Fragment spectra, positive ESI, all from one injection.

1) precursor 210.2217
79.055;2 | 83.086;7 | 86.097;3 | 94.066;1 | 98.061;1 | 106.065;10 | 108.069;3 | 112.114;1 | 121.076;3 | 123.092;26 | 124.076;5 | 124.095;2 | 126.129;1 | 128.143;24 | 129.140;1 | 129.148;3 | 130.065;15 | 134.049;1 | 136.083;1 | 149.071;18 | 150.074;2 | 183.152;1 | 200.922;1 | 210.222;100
Ion formula C14H28N+; adduct and structure open. tR 140 s.

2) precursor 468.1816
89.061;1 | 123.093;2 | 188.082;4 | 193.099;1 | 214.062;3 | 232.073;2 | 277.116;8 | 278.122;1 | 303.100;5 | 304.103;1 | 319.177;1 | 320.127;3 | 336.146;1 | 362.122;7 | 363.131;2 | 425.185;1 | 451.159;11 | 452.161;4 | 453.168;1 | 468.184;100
Mass differences fit NH3 to 451.159. Low-mass fragments fit 123.093 C7H11N2+. Ranked ion formulas (unconfirmed): C21H30N3O7S+ 0.24. tR 167 s.

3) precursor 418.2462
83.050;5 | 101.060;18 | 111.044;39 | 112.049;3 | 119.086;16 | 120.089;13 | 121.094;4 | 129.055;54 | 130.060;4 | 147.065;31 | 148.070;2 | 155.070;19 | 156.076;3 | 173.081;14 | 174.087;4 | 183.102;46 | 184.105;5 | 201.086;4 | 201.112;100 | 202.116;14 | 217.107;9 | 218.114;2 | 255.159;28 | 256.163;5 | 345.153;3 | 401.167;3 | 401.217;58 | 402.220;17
Probably not a sample metabolite as such: magnesium adduct ion, MgC17H38N4O4S+. Estimated probability 0.56. tR 321 s.

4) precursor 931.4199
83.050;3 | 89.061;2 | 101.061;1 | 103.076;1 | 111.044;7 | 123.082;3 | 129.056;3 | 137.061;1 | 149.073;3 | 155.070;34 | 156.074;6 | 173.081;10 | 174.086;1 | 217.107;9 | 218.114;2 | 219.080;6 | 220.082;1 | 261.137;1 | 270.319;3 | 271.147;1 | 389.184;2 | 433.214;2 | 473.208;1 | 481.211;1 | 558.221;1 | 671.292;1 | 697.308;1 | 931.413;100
Low-mass fragments fit 123.082 C8H11O+, 89.061 C4H9O2+. tR 336 s.

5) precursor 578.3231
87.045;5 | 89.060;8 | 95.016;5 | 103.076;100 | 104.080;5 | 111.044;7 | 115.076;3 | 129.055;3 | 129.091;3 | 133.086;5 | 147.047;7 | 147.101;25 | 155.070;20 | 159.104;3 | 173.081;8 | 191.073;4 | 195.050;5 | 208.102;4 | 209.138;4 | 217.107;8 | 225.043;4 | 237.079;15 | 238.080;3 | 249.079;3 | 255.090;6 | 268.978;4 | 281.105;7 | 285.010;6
Low-mass fragments fit 89.060 C4H9O2+, 87.045 C4H7O2+. tR 367 s.

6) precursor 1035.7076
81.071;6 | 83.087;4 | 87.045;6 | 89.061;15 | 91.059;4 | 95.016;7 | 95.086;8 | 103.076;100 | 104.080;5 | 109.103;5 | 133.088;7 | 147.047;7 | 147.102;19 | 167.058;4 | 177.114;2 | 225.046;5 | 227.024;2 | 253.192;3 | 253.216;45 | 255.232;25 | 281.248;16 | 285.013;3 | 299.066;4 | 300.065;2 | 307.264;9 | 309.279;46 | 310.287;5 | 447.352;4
Low-mass fragments fit 109.103 C8H13+, 95.086 C7H11+, 89.061 C4H9O2+, 87.045 C4H7O2+, 81.071 C6H9+. tR 632 s.

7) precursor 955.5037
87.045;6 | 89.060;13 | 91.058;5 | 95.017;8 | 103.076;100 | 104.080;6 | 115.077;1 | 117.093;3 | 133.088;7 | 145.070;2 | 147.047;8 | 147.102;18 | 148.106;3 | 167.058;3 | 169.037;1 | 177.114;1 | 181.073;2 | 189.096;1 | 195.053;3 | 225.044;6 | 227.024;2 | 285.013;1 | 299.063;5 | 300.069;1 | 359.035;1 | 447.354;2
Low-mass fragments fit 89.060 C4H9O2+, 87.045 C4H7O2+. tR 634 s.

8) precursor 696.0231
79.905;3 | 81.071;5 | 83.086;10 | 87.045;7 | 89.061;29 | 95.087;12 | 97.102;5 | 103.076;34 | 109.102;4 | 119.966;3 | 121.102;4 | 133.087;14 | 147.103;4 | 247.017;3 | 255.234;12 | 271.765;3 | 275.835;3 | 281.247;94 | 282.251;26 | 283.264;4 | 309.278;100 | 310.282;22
Low-mass fragments fit 95.087 C7H11+, 89.061 C4H9O2+, 87.045 C4H7O2+, 83.086 C6H11+. tR 653 s.

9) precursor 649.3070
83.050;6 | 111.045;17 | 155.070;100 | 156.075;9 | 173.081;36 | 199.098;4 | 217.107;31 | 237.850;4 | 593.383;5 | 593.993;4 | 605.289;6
Ion formula probably C30H49O15+. Estimated probability 0.66. tR 720 s.
Ranked candidates for C30H48O15 [M+H]+: O=C1CCCCC(=O)OCCOCCOC(=O)CCCCC(=O)OCCOCCOC(=O)CCCCC(=O)OCCOCCO1 (in silico): 0.22 | not listed: 0.78
Peaks: 83.050 C5H7O+ | 111.045 C6H7O2+ | 217.107 C10H17O5+

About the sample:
Organism: Homo sapiens
Instrument: Q Exactive
Preparation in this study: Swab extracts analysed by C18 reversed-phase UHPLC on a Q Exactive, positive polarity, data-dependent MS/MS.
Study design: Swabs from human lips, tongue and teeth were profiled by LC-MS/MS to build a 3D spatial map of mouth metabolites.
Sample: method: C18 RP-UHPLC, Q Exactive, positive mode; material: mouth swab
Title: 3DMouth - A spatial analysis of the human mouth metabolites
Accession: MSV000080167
